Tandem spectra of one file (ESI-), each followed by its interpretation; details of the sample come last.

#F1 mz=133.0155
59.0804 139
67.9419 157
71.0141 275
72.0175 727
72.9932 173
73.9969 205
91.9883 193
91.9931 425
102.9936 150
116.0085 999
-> Ion formula probably C5HN4O-. A better scan would help confirm this. Some main peaks are unassigned, so the spectrum may be mixed. Observed at 515 s. CE 53.

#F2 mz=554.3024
53.9796 60
78.9595 999
87.9585 84
91.9916 367
94.8740 76
106.9211 81
119.8489 86
155.1941 71
238.2779 74
279.2332 387 C18H31O2-
280.2371 746
330.9751 78
505.3170 397
-> Tentatively the lipid LPC 18:2 (C26H50NO7P, [M+Cl]-). A better scan would help confirm this. Confidence 0.66. Observed at 538 s. CE 53.

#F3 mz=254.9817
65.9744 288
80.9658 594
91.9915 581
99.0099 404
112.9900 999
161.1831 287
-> Reads as inorganic or metal-containing ion. A better scan would help confirm this. Confidence 0.78. Observed at 602 s. CE 53.

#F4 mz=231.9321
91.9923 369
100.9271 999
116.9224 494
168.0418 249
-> Reads as inorganic or metal-containing ion. Confidence 0.65. Observed at 606 s. CE 53.

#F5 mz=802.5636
55.9660 65
78.9594 999 O3P-
91.9897 522
255.2331 202 C16H31O2-
279.2336 369 C18H31O2-
301.7509 70
331.7611 74
635.0457 80
742.5424 149
802.5649 298 C43H81NO10P- precursor
-> C43H81NO10P-; most likely C42H80NO8P as [M+HCOO]-. No structure assigned. Confidence 0.84. Observed at 493 s. CE 53.

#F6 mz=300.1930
51.9989 98
91.9904 999
130.0877 173 C6H12NO2-
199.1824 124 C11H23N2O-
247.1877 135
300.1935 389 C14H26N3O4- precursor
-> C14H26N3O4-; most likely C14H27N3O4 as [M-H]-. No structure assigned. A better scan would help confirm this. Confidence 0.85. Observed at 492 s. CE 53.

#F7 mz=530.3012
78.9595 999
91.9884 26
152.9971 21
168.0444 29
224.0711 31
255.2329 268 C16H31O2-
256.2367 536
481.3127 276
-> Tentatively the lipid LPC 16:0 (C24H50NO7P, [M+Cl]-). Confidence 0.68. Observed at 545 s. CE 53.

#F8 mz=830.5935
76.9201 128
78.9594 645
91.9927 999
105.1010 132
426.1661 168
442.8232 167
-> Ion formula probably C45H85NO10P-. A better scan would help confirm this. Some main peaks are unassigned, so the spectrum may be mixed. Observed at 503 s. CE 53.

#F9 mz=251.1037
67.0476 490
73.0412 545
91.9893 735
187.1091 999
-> Ion formula probably C12H15N2O4-. A better scan would help confirm this. Observed at 587 s. CE 53.

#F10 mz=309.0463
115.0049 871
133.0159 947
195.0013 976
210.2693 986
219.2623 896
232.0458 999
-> Ion formula probably C10H13O11-. A better scan would help confirm this. Observed at 473 s. CE 53.

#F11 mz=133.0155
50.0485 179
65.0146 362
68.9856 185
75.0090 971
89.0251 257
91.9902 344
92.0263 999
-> Ion formula probably C5HN4O-. Some main peaks are unassigned, so the spectrum may be mixed. Observed at 599 s. CE 53.

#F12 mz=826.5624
78.9595 999 O3P-
91.9910 103
112.1311 42
255.2331 79 C16H31O2-
279.2342 190 C18H31O2-
281.2494 107 C18H33O2-
500.3466 53
768.5579 187 C43H79NO8P- loss of C2H2O2
-> Ion formula probably C45H81NO10P-. A better scan would help confirm this. Confidence 0.69. Observed at 492 s. CE 53.

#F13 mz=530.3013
78.9595 999
91.9904 55
152.9971 28
168.0445 38
224.0707 24
255.2334 701 C16H31O2-
480.3105 252
530.3018 230 C24H50ClNO7P- precursor
-> Probably LPC 16:0, C24H50NO7P, as [M+Cl]-. Confidence 0.81. Observed at 542 s. CE 53.

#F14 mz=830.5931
78.9594 999 O3P-
91.9923 171
123.9396 84
140.0744 69
185.1171 86
269.2487 90 C17H33O2-
279.2328 129 C18H31O2-
280.2360 76
630.8649 86
771.5749 159
776.5637 93
-> Ion formula probably C45H85NO10P-. A better scan would help confirm this. Confidence 0.69. Observed at 496 s. CE 53.

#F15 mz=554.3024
52.0110 41
70.9346 40
78.9594 999
82.0188 45
89.0212 37
89.0496 44
91.9928 76
121.1545 38
135.8578 39
205.0556 42
279.2335 765 C18H31O2-
281.2482 308 C18H33O2-
504.3104 308
506.3231 178
-> Tentatively the lipid LPC 18:2 (C26H50NO7P, [M+Cl]-). A better scan would help confirm this. Confidence 0.66. Observed at 538 s. CE 53.

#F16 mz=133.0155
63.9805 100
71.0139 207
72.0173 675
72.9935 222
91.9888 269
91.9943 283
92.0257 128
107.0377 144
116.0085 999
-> Ion formula probably C5HN4O-. A better scan would help confirm this. Some main peaks are unassigned, so the spectrum may be mixed. Observed at 596 s. CE 53.

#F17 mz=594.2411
79.9578 999
80.9576 25
80.9656 151 HO3S-
91.9928 33
96.9613 29
106.9821 103
124.0092 49
515.2877 662 C26H43O10- loss of HNS2
-> C26H44NO10S2-; most likely C26H45NO10S2 as [M-H]-. No structure assigned. Likely class: Steroids and steroid derivatives. Confidence 0.79. Observed at 545 s. CE 53.
Possible structures for C26H45NO10S2 [M-H]- (probability): 3-Sulfocholyltaurine, CC(CCC(=O)NCCS(=O)(=O)O)C1CCC2C3C(O)CC4CC(OS(=O)(=O)O)CCC4(C)C3CC(O)C12C: 8%; CC(CCC(=O)NCCS(=O)(=O)O)C1CCC2C3C(OS(=O)(=O)O)C(O)C4CC(O)CCC4(C)C3CCC12C: 6%; other: 86%

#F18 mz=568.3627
57.9596 32
78.9595 999 O3P-
91.9926 84
92.0575 38
193.8898 40
209.8358 48
256.2900 46
283.2636 226 C18H35O2-
284.2675 401
379.1003 38
509.3465 249
-> Probably LPC 18:0, C26H54NO7P, as [M+HCOO]-. Confidence 0.89. Observed at 542 s. CE 53.

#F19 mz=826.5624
77.8714 87
78.9594 999 O3P-
160.9649 104 C4H2O5P-
255.2309 114
256.2354 115
427.4078 116
508.1719 110
526.0620 112
767.5660 114
768.5535 249 C43H79NO8P- loss of C2H2O2
-> Ion formula probably C45H81NO10P-. A better scan would help confirm this. Confidence 0.69. Observed at 489 s. CE 53.

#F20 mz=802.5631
78.9594 999 O3P-
91.9907 906
111.0987 116
147.8269 120
268.9580 145 C5H4NO10P-•
279.2332 133 C18H31O2-
280.2364 134
314.2484 125 C21H32NO-
459.2465 143
744.5504 167
780.1465 176
-> C43H81NO10P-; most likely C42H80NO8P as [M+HCOO]-. No structure assigned. A better scan would help confirm this. Confidence 0.82. Observed at 497 s. CE 53.

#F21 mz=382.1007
67.9596 205
91.9896 326
91.9946 264
92.0260 205 C4H2N3-
107.0375 582 C6H5NO-•
134.0491 999 C7H6N2O-•
135.0526 368
199.0949 190
304.8008 222
371.9702 179
372.7815 210
-> The ion is C14H16N5O8-. Likely class: Purine nucleosides. A better scan would help confirm this. Confidence 0.98. Observed at 490 s. CE 53.
Possible structures for C14H17N5O8 [M-H]- (probability): S-N6-succinyladenosine, O=C(O)CC(Nc1ncnc2c1ncn2C1OC(CO)C(O)C1O)C(=O)O: 34%; other: 66%

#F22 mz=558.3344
78.9594 999
80.9639 23
91.9890 48
152.9970 25
168.0442 29
283.2644 548 C18H35O2-
284.2680 34
285.2703 35
508.3411 224
510.3487 30
-> Tentatively the lipid LPC 18:0 (C26H54NO7P, [M+Cl]-). Confidence 0.60. Observed at 541 s. CE 53.

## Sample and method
Mass spectrometer: Thermo Q Exactive Orbitrap
Run type: pooled QC
Sample metadata: chromatography: HILIC; Merck SeQuant ZIC-HILIC (150 x 2.1 mm, 5 µm); material: Duodenum
Project: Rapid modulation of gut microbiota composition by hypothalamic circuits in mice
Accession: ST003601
